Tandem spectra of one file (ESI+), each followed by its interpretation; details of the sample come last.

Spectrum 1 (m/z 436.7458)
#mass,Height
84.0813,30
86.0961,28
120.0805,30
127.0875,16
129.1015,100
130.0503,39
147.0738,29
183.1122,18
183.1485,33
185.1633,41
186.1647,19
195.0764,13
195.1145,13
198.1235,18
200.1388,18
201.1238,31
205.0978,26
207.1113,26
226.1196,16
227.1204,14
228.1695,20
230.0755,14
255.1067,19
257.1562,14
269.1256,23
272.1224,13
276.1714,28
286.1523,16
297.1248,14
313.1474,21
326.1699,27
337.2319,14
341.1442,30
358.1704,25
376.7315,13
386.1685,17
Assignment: Small ions: 130.0503 C5H8NO3+, 127.0875 C6H11N2O+, 120.0805 C8H10N+, 86.0961 C5H12N+, 84.0813 C5H10N+. It comes off at 311 s.

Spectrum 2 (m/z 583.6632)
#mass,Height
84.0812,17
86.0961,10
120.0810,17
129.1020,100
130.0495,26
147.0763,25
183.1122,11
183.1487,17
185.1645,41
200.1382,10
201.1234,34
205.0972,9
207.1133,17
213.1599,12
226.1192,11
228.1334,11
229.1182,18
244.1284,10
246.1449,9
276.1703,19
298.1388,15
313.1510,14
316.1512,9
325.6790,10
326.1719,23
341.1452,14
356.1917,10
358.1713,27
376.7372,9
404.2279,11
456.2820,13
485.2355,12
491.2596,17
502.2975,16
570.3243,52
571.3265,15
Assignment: Small ions: 130.0495 C5H8NO3+, 120.0810 C8H10N+, 86.0961 C5H12N+, 84.0812 C5H10N+. It comes off at 313 s.

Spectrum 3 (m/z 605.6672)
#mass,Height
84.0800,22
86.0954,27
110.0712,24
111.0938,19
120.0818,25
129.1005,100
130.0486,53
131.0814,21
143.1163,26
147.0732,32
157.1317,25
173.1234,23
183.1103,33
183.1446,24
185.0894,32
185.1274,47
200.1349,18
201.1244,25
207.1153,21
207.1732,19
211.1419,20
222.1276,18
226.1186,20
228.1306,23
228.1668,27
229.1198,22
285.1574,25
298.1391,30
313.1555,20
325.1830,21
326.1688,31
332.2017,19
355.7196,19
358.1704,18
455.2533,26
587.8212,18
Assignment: Small ions: 120.0818 C8H10N+, 86.0954 C5H12N+, 84.0800 C5H10N+. It comes off at 318 s.

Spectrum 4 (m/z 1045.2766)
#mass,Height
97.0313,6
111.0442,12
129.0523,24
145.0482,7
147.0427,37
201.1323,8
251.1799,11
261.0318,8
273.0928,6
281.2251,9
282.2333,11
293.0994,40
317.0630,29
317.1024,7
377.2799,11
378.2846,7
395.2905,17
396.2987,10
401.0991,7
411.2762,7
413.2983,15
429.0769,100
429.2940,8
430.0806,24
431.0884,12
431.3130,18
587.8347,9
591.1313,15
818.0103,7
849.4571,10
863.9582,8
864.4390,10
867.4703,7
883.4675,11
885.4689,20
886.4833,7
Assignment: Best ion formula, uncertain: C48H53O26+. A better scan would help confirm this. It comes off at 318 s.

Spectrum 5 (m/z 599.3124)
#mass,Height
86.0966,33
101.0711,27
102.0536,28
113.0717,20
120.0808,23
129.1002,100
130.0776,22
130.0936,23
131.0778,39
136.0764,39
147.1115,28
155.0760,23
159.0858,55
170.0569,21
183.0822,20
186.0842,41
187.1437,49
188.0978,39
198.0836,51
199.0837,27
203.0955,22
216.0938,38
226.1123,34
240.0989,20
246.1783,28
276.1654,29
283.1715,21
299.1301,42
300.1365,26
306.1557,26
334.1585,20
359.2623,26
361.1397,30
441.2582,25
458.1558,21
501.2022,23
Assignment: Small ions: 147.1115 C6H15N2O2+, 136.0764 C8H10NO+, 120.0808 C8H10N+, 113.0717 C5H9N2O+, 101.0711 C4H9N2O+, 86.0966 C5H12N+. It comes off at 319 s.

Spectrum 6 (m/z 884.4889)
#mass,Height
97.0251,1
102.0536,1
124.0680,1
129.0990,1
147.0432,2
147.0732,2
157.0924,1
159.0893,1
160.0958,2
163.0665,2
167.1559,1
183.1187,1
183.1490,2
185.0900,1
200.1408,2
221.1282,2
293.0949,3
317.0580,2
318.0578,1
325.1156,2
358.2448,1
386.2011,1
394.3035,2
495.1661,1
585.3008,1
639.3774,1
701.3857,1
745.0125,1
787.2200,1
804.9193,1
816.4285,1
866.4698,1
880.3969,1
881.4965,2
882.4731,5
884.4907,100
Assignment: Mass differences fit C5H8 to 816.4285. It comes off at 319 s.

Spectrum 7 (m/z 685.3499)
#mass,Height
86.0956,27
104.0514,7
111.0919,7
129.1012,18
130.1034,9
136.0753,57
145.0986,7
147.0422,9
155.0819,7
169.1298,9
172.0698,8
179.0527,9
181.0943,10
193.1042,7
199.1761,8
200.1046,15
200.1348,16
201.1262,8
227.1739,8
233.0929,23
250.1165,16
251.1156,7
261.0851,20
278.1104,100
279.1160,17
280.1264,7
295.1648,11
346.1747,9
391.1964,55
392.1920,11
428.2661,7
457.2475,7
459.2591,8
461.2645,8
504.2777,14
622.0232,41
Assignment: C34H49N6O9+; most likely C34H48N6O9 as [M+H]+. No structure assigned. A better scan would help confirm this. It comes off at 321 s.
Annotated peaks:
- 86.0956: C5H12N+
- 111.0919: C6H11N2+
- 129.1012: C6H13N2O+
- 136.0753: C8H10NO+
- 155.0819: C7H11N2O2+
- 201.1262: C14H17O+
- 233.0929: C12H13N2O3+
- 278.1104: C8H16N5O6+
- 346.1747: C18H24N3O4+
- 457.2475: C29H33N2O3+

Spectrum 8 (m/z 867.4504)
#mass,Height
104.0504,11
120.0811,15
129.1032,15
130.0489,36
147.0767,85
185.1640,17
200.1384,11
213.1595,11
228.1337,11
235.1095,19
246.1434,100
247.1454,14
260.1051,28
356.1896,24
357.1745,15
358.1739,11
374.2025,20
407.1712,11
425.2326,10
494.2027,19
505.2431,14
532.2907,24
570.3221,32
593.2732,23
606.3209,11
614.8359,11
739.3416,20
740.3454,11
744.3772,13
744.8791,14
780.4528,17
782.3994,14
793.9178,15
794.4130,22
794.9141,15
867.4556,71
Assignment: Small ions: 129.1032 C6H13N2O+, 120.0811 C8H10N+, 104.0504 C7H6N+. It comes off at 332 s.

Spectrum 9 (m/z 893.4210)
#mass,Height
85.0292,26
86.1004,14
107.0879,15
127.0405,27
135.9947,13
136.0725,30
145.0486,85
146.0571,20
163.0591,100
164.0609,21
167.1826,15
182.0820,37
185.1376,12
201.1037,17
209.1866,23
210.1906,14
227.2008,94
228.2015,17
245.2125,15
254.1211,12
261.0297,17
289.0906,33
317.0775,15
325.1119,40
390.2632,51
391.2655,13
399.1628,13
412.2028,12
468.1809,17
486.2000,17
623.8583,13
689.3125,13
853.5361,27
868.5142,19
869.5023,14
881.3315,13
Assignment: Best ion formula, uncertain: C42H69O18S+. It comes off at 352 s.
Annotated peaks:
- 85.0292: C4H5O2+
- 145.0486: C6H9O4+
- 163.0591: C6H11O5+
- 227.2008: C14H27O2+
- 245.2125: C14H29O3+
- 412.2028: C28H28O3+•

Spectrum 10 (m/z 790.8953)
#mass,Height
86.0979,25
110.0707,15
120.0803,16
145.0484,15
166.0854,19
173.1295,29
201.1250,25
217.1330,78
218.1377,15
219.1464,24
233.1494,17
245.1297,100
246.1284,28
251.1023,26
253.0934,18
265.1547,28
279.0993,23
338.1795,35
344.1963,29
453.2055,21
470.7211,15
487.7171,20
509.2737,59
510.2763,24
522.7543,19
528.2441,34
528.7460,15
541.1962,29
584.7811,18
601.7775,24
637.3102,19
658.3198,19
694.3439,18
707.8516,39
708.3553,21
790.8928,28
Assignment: Small ions: 120.0803 C8H10N+, 110.0707 C5H8N3+. It comes off at 355 s.

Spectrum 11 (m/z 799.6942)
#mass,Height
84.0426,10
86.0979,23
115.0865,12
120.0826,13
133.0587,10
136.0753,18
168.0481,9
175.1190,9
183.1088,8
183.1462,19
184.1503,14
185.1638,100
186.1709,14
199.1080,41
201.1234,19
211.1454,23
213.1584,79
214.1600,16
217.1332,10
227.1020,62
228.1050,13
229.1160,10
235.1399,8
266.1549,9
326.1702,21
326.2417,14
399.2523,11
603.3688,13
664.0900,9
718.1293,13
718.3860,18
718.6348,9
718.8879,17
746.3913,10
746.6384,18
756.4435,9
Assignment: Small ions: 115.0865 C5H11N2O+. It comes off at 365 s.

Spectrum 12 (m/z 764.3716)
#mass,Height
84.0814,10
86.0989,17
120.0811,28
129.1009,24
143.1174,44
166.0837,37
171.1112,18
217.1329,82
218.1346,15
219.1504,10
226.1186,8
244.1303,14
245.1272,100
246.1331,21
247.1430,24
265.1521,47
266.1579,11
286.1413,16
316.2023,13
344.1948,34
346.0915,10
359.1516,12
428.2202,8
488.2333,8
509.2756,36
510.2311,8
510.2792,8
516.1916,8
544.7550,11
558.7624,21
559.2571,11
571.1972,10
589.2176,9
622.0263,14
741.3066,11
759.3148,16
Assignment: Small ions: 120.0811 C8H10N+, 84.0814 C5H10N+. It comes off at 373 s.

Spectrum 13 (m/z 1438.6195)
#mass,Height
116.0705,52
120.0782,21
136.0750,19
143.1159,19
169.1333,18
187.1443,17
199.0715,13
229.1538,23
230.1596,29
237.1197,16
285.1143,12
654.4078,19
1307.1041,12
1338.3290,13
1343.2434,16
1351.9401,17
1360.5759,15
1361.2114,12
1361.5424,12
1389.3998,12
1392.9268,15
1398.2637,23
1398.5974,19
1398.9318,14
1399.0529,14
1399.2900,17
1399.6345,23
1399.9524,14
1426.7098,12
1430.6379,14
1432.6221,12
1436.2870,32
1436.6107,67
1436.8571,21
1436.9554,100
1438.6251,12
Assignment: Mass differences fit C6H6 to 1360.5759. Small ions: 116.0705 C5H10NO2+. It comes off at 407 s.

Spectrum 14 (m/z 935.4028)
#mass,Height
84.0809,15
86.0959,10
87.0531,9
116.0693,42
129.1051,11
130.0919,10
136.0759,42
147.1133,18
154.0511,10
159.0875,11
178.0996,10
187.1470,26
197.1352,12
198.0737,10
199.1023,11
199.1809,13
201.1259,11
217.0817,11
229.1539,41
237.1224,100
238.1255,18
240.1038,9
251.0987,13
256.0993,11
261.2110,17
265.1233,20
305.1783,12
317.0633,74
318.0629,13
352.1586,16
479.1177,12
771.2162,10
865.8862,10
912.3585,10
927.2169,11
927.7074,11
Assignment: Small ions: 116.0693 C5H10NO2+, 86.0959 C5H12N+, 84.0809 C5H10N+. It comes off at 410 s.

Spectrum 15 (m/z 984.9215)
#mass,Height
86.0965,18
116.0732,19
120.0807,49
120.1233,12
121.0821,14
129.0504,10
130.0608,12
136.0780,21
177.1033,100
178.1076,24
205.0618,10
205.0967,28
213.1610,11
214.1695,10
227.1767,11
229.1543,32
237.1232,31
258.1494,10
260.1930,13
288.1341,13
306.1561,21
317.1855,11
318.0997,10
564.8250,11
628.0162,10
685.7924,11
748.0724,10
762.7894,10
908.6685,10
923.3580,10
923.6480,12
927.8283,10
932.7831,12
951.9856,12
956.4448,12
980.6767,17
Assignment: Small ions: 120.0807 C8H10N+, 86.0965 C5H12N+. It comes off at 411 s.

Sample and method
Source: Solanum tuberosum
MS platform: maXis Impact
Preparation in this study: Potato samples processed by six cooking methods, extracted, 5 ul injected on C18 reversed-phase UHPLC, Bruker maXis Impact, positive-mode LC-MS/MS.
This injection: material: potato tuber; treatment: Microwaved; flesh color: Purple; method: C18 reversed-phase, positive polarity, maXis Impact; strain: All Blue
Study: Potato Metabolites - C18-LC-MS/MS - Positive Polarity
